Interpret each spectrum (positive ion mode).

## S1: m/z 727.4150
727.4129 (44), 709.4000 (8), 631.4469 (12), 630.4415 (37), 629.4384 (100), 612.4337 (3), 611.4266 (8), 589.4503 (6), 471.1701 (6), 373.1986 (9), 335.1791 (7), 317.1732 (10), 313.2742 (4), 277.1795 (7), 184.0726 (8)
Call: Ion C36H65NaO11P+, likely [M+Na]+ of C36H65O11P; structure open. RT 9.2 min.
Peaks: 277.1795 = C17H25O3+; 313.2742 = C19H37O3+; 317.1732 = C19H25O4+; 335.1791 = C26H23+; 629.4384 = C36H62NaO7+ (loss of H3PO4); 727.4129 = C36H65NaO11P+ (precursor)

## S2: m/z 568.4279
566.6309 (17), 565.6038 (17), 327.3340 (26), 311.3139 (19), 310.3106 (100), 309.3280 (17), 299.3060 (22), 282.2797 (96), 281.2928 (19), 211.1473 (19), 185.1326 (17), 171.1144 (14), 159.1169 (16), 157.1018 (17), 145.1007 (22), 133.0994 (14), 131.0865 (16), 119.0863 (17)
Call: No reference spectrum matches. No confident formula. Fragments with one fitting formula: 159.1169 C12H15+, 145.1007 C11H13+. RT 9.8 min.

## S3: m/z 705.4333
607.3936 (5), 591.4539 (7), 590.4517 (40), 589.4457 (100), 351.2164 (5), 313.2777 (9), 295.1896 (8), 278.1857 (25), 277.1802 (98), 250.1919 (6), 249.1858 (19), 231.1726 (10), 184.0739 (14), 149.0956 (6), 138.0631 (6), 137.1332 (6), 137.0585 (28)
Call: Ion formula probably C36H66O11P+. This ion alone may not settle the call. RT 9.2 min.

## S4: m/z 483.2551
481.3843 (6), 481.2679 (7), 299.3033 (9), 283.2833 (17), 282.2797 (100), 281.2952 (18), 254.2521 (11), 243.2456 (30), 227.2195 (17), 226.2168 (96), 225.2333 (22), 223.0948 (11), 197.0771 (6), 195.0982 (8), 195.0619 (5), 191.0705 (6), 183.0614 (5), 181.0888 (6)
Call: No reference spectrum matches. Ranked ion formulas (unconfirmed): C20H39N2O11+ 0.17. RT 10.6 min.

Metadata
Source given for the study: food metagenome
Instrument: maXis
Preparation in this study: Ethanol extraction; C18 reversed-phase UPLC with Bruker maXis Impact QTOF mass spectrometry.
This injection: extract: ethanol; material: food; method: C18 RP-UPLC, Bruker maXis Impact QTOF
Project: ONR - Human Diet - QTOF
